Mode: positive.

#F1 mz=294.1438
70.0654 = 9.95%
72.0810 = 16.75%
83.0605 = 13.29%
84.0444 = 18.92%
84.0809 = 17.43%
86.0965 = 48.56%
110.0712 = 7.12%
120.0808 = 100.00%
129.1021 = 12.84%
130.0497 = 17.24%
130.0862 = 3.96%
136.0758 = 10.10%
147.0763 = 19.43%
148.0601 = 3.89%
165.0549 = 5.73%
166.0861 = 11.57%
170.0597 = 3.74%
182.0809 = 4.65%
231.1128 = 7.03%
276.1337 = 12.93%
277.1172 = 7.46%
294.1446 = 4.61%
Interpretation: [M+H]+ of C14H19N3O4; a weak lead is Gln-Phe, NC(=O)CCC(N)C(=O)NC(Cc1ccccc1)C(=O)O or something close to it. (p = 0.52). Elutes at 29 s.
Possible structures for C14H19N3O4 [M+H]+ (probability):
  Gln-Phe, NC(=O)CCC(N)C(=O)NC(Cc1ccccc1)C(=O)O, p=0.42
  Phe-Gln, NC(=O)CCC(NC(=O)C(N)Cc1ccccc1)C(=O)O, p=0.03
  none of these, p=0.55
Assigned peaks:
  294.1446 C14H20N3O4+ (precursor)
  277.1172 C14H17N2O4+ loss of NH3
  276.1337 C14H18N3O3+ loss of H2O
  231.1128 C13H15N2O2+ loss of CH5NO2
  182.0809 C9H12NO3+ loss of C5H8N2O
  166.0861 C9H12NO2+ loss of C5H8N2O2
  165.0549 C9H9O3+ loss of C5H11N3O
  147.0763 C5H11N2O3+ loss of C9H9NO
  136.0758 C8H10NO+ loss of C6H10N2O3
  130.0497 C5H8NO3+ loss of C9H12N2O
  129.1021 C6H13N2O+ loss of C8H7NO3
  120.0808 C8H10N+ loss of C6H10N2O4
  110.0712 C5H8N3+ loss of C9H12O4
  86.0965 C5H12N+
  84.0809 C5H10N+
  84.0444 C4H6NO+
  83.0605 C4H7N2+
  72.0810 C4H10N+
  70.0654 C4H8N+

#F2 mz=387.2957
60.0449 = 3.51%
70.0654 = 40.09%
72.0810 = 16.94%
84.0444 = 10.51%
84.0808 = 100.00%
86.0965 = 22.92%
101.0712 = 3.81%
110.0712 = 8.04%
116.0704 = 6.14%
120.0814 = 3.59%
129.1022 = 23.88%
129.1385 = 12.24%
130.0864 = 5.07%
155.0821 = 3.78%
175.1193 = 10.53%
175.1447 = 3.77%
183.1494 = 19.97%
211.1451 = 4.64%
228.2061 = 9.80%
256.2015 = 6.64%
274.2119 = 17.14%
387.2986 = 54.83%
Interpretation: Likely formula C19H38N4O4 ([M+H]+, ion C19H39N4O4+). (p = 0.82). Elutes at 25 s.
Possible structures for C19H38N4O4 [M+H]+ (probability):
  CCC(C)C(NC(=O)C(NC(=O)C(N)CCCCN(C)C)C(C)C)C(=O)O (in silico), p=0.05
  CC(C)CC(NC(=O)C(NC(=O)C(N)CCCCN(C)C)C(C)C)C(=O)O (in silico), p=0.05
  none of these, p=0.90
Assigned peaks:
  387.2986 C19H39N4O4+ (precursor)
  274.2119 C13H28N3O3+ loss of C6H11NO
  256.2015 C13H26N3O2+ loss of C6H13NO2
  228.2061 C12H26N3O+ loss of C7H13NO3
  211.1451 C11H19N2O2+ loss of C8H20N2O2
  183.1494 C10H19N2O+
  175.1193 C6H15N4O2+
  130.0864 C6H12NO2+
  129.1385 C7H17N2+
  129.1022 C6H13N2O+
  116.0704 C5H10NO2+
  110.0712 C5H8N3+
  86.0965 C5H12N+
  84.0808 C5H10N+
  84.0444 C4H6NO+
  72.0810 C4H10N+
  70.0654 C4H8N+

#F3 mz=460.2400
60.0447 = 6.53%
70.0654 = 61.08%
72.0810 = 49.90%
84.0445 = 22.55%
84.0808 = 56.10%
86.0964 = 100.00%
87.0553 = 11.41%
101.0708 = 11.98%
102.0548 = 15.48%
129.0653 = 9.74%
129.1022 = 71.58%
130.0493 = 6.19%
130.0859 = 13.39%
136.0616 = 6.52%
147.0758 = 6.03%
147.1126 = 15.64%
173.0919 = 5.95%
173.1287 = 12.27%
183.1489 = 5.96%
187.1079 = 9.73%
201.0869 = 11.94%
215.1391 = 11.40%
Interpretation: Likely formula C19H33N5O8 ([M+H]+, ion C19H34N5O8+). (p = 0.85). Elutes at 27 s.
Assigned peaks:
  215.1391 C10H19N2O3+
  201.0869 C8H13N2O4+
  187.1079 C8H15N2O3+
  183.1489 C10H19N2O+
  173.1287 C8H17N2O2+
  173.0919 C7H13N2O3+
  147.1126 C6H15N2O2+
  147.0758 C5H11N2O3+
  136.0616 C5H6N5+
  130.0859 C6H12NO2+
  130.0493 C5H8NO3+
  129.1022 C6H13N2O+
  129.0653 C5H9N2O2+
  102.0548 C4H8NO2+
  101.0708 C4H9N2O+
  87.0553 C3H7N2O+
  86.0964 C5H12N+
  84.0808 C5H10N+
  84.0445 C4H6NO+
  72.0810 C4H10N+
  70.0654 C4H8N+
  60.0447 C2H6NO+

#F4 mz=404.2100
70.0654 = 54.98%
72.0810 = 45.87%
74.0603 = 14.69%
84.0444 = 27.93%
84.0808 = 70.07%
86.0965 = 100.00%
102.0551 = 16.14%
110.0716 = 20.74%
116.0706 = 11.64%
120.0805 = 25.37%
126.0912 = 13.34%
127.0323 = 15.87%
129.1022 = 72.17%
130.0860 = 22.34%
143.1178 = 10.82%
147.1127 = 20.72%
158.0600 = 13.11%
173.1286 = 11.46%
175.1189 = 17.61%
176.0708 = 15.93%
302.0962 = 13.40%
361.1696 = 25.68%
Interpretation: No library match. No formula scored well. By mass alone: 173.1286 C8H17N2O2+, 147.1127 C6H15N2O2+, 143.1178 C7H15N2O+, 130.0860 C6H12NO2+, 129.1022 C6H13N2O+, 126.0912 C7H12NO+, 120.0805 C8H10N+, 116.0706 C5H10NO2+, 110.0716 C5H8N3+, 102.0551 C4H8NO2+, 86.0965 C5H12N+, 84.0808 C5H10N+, 84.0444 C4H6NO+, 74.0603 C3H8NO+, 72.0810 C4H10N+, 70.0654 C4H8N+. Elutes at 26 s.

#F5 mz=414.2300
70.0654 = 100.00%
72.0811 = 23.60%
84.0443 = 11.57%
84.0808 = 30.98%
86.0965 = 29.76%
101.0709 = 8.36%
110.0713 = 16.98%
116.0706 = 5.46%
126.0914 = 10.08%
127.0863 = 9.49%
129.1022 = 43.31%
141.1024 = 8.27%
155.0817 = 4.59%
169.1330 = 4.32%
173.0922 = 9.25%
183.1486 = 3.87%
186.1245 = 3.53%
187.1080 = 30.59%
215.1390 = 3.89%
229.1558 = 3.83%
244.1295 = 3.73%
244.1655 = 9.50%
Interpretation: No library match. No formula scored well. By mass alone: 173.0922 C7H13N2O3+, 141.1024 C7H13N2O+, 129.1022 C6H13N2O+, 127.0863 C6H11N2O+, 126.0914 C7H12NO+, 116.0706 C5H10NO2+, 110.0713 C5H8N3+, 101.0709 C4H9N2O+, 86.0965 C5H12N+, 84.0808 C5H10N+, 84.0443 C4H6NO+, 72.0811 C4H10N+, 70.0654 C4H8N+. Elutes at 29 s.

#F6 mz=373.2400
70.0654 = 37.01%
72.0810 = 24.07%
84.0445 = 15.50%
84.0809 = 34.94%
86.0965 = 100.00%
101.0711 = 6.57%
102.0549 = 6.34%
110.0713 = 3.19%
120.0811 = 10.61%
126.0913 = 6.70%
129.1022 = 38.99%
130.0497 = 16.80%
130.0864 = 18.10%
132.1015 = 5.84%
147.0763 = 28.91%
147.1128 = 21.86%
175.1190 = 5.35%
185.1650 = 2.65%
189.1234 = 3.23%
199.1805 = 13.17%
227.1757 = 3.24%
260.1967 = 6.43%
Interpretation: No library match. No formula scored well. By mass alone: 147.1128 C6H15N2O2+, 147.0763 C5H11N2O3+, 130.0864 C6H12NO2+, 130.0497 C5H8NO3+, 129.1022 C6H13N2O+, 126.0913 C7H12NO+, 120.0811 C8H10N+, 102.0549 C4H8NO2+, 101.0711 C4H9N2O+, 86.0965 C5H12N+, 84.0809 C5H10N+, 84.0445 C4H6NO+, 72.0810 C4H10N+, 70.0654 C4H8N+. Elutes at 33 s.

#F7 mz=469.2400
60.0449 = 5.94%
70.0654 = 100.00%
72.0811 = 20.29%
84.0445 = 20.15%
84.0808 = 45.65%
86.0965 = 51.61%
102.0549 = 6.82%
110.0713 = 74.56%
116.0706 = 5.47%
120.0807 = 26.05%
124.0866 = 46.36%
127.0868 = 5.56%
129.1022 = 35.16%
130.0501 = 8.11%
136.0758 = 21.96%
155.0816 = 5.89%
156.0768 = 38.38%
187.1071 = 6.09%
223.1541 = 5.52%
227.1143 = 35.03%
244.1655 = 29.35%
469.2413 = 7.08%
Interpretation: Likely formula C20H32N6O7 ([M+H]+, ion C20H33N6O7+). (p = 0.77). Elutes at 28 s.
Assigned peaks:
  469.2413 C20H33N6O7+ (precursor)
  244.1655 C11H22N3O3+
  227.1143 C9H15N4O3+
  223.1541 C10H23O5+
  187.1071 C8H15N2O3+
  156.0768 C6H10N3O2+
  155.0816 C7H11N2O2+
  136.0758 C8H10NO+
  130.0501 C5H8NO3+
  129.1022 C6H13N2O+
  127.0868 C6H11N2O+
  124.0866 C6H10N3+
  120.0807 C8H10N+
  116.0706 C5H10NO2+
  110.0713 C5H8N3+
  102.0549 C4H8NO2+
  86.0965 C5H12N+
  84.0808 C5H10N+
  84.0445 C4H6NO+
  72.0811 C4H10N+
  70.0654 C4H8N+
  60.0449 C2H6NO+

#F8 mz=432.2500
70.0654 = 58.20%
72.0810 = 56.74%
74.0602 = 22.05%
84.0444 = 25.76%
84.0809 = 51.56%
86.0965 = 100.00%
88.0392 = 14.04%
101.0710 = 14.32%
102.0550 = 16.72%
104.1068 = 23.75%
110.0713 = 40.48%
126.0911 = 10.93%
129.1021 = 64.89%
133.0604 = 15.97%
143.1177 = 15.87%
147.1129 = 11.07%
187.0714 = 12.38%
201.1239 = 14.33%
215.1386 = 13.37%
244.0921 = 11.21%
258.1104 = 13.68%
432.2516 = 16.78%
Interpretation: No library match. No formula scored well. By mass alone: 147.1129 C6H15N2O2+, 143.1177 C7H15N2O+, 129.1021 C6H13N2O+, 126.0911 C7H12NO+, 110.0713 C5H8N3+, 104.1068 C5H14NO+, 102.0550 C4H8NO2+, 101.0710 C4H9N2O+, 88.0392 C3H6NO2+, 86.0965 C5H12N+, 84.0809 C5H10N+, 84.0444 C4H6NO+, 74.0602 C3H8NO+, 72.0810 C4H10N+, 70.0654 C4H8N+. Elutes at 25 s.

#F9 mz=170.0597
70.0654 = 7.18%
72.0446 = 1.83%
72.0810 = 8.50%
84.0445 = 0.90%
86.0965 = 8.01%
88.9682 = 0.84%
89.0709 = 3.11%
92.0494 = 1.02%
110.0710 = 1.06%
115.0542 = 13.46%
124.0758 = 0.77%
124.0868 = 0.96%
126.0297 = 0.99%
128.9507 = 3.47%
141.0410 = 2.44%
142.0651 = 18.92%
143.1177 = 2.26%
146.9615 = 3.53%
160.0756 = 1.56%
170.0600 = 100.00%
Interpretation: The ion is C11H8NO+. Elutes at 31 s.

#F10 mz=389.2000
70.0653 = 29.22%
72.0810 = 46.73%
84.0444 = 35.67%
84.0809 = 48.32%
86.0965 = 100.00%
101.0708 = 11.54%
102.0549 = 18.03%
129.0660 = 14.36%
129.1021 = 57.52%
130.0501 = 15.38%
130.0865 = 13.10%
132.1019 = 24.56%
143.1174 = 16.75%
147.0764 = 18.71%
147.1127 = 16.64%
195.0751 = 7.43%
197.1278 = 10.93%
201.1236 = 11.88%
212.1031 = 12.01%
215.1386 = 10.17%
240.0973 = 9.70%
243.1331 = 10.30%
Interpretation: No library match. Formula candidates: C14H30N4NaO7+ 0.14. By mass alone: 147.1127 C6H15N2O2+, 147.0764 C5H11N2O3+, 132.1019 C6H14NO2+, 130.0865 C6H12NO2+, 130.0501 C5H8NO3+, 129.1021 C6H13N2O+, 129.0660 C5H9N2O2+, 102.0549 C4H8NO2+, 101.0708 C4H9N2O+, 86.0965 C5H12N+, 84.0809 C5H10N+, 84.0444 C4H6NO+, 72.0810 C4H10N+, 70.0653 C4H8N+. Elutes at 31 s.

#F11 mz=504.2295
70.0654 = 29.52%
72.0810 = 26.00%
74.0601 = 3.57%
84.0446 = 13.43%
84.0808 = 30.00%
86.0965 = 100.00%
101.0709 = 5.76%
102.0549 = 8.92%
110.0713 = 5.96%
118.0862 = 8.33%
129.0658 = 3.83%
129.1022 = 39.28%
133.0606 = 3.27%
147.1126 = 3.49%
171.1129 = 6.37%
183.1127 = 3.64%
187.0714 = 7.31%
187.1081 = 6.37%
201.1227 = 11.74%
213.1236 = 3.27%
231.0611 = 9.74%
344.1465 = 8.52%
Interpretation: Ion formula probably C20H34N5O10+. (p = 0.75). Elutes at 26 s.
Assigned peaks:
  231.0611 C8H11N2O6+
  201.1227 C9H17N2O3+
  187.1081 C8H15N2O3+
  187.0714 C7H11N2O4+
  171.1129 C8H15N2O2+
  129.1022 C6H13N2O+
  118.0862 C5H12NO2+
  110.0713 C5H8N3+
  102.0549 C4H8NO2+
  101.0709 C4H9N2O+
  86.0965 C5H12N+
  84.0808 C5H10N+
  84.0446 C4H6NO+
  72.0810 C4H10N+
  70.0654 C4H8N+

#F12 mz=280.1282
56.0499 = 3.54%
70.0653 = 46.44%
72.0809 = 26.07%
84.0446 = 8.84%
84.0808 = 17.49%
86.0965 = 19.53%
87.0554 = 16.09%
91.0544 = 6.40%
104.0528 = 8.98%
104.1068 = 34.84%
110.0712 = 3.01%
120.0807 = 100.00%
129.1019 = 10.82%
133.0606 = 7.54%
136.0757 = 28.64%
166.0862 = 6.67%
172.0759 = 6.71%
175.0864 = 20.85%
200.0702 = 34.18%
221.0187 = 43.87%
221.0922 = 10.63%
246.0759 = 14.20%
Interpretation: [M+H]+ of C13H17N3O4; probably Phe-Gly-Gly, NC(Cc1ccccc1)C(=O)NCC(=O)NCC(=O)O or a near isomer. (p = 0.71). Elutes at 28 s.
Possible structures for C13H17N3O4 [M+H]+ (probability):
  Phe-Gly-Gly, NC(Cc1ccccc1)C(=O)NCC(=O)NCC(=O)O, p=0.71
  none of these, p=0.29
Assigned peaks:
  221.0922 C11H13N2O3+ loss of C2H5NO
  200.0702 C12H10NO2+ loss of CH8N2O2
  175.0864 C10H11N2O+ loss of C3H7NO3
  172.0759 C11H10NO+ loss of C2H8N2O3
  166.0862 C9H12NO2+ loss of C4H6N2O2
  136.0757 C8H10NO+ loss of C5H8N2O3
  133.0606 C4H9N2O3+ loss of C9H9NO
  129.1019 C6H13N2O+ loss of C7H5NO3
  120.0807 C8H10N+ loss of C5H8N2O4
  104.1068 C5H14NO+ loss of C8H4N2O3
  91.0544 C7H7+ loss of C6H11N3O4
  87.0554 C3H7N2O+ loss of C10H11NO3
  86.0965 C5H12N+ loss of C8H6N2O4
  84.0808 C5H10N+ loss of C8H8N2O4
  84.0446 C4H6NO+ loss of C9H12N2O3
  72.0809 C4H10N+
  70.0653 C4H8N+

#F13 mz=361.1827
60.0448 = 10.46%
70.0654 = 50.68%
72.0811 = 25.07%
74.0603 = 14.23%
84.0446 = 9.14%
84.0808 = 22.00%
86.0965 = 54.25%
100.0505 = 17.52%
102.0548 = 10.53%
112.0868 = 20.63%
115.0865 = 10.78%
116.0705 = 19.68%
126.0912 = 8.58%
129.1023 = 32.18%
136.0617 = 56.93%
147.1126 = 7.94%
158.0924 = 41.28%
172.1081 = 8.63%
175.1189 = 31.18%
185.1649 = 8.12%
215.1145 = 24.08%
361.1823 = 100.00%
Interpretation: Ion formula probably C13H25N6O6+. (p = 0.69). Elutes at 28 s.
Assigned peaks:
  361.1823 C13H25N6O6+ (precursor)
  215.1145 C8H15N4O3+ loss of C5H10N2O3
  185.1649 C10H21N2O+ loss of C3H4N4O5
  175.1189 C6H15N4O2+ loss of C7H10N2O4
  172.1081 C7H14N3O2+ loss of C6H11N3O4
  158.0924 C6H12N3O2+
  147.1126 C6H15N2O2+
  136.0617 C5H6N5+
  129.1023 C6H13N2O+
  126.0912 C7H12NO+
  116.0705 C5H10NO2+
  115.0865 C5H11N2O+
  112.0868 C5H10N3+
  102.0548 C4H8NO2+
  100.0505 C3H6N3O+
  86.0965 C5H12N+
  84.0808 C5H10N+
  84.0446 C4H6NO+
  74.0603 C3H8NO+
  72.0811 C4H10N+
  70.0654 C4H8N+
  60.0448 C2H6NO+

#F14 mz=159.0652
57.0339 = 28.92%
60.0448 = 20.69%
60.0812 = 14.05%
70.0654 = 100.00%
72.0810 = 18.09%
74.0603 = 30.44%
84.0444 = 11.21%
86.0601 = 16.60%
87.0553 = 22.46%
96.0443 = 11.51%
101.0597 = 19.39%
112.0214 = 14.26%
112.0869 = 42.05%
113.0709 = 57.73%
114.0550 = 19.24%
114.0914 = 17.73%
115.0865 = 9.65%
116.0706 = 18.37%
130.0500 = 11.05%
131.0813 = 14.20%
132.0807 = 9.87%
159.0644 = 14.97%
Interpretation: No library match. No formula scored well. By mass alone: 130.0500 C5H8NO3+, 114.0550 C5H8NO2+, 113.0709 C5H9N2O+, 101.0597 C5H9O2+, 96.0443 C5H6NO+, 87.0553 C3H7N2O+, 86.0601 C4H8NO+, 84.0444 C4H6NO+, 57.0339 C3H5O+. Elutes at 25 s.

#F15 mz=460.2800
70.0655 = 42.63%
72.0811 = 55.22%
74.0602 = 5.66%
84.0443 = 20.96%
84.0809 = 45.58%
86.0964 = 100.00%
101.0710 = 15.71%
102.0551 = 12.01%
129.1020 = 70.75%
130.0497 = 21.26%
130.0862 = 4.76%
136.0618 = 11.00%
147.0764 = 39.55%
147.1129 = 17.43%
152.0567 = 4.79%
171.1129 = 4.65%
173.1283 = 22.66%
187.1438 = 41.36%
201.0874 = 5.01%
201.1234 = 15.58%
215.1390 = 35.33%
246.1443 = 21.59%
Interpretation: Ion formula probably C21H44NNaO6P+. This spectrum alone may not be enough to confirm it. (p = 0.60). Elutes at 32 s.
Assigned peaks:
  130.0862 C6H12NO2+
  130.0497 C5H8NO3+
  102.0551 C4H8NO2+
  86.0964 C5H12N+
  84.0809 C5H10N+
  84.0443 C4H6NO+
  74.0602 C3H8NO+
  72.0811 C4H10N+
  70.0655 C4H8N+

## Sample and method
Organism: Mus musculus
Instrument: Q Exactive
Study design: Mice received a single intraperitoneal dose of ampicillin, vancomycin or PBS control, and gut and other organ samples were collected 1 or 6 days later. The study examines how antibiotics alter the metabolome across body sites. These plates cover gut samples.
This injection: extract: methanol-water (1:1); material: duodenum; method: reverse phase C18, positive ESI, Q Exactive
Project: ABX 3D Mouse Plates 1-16
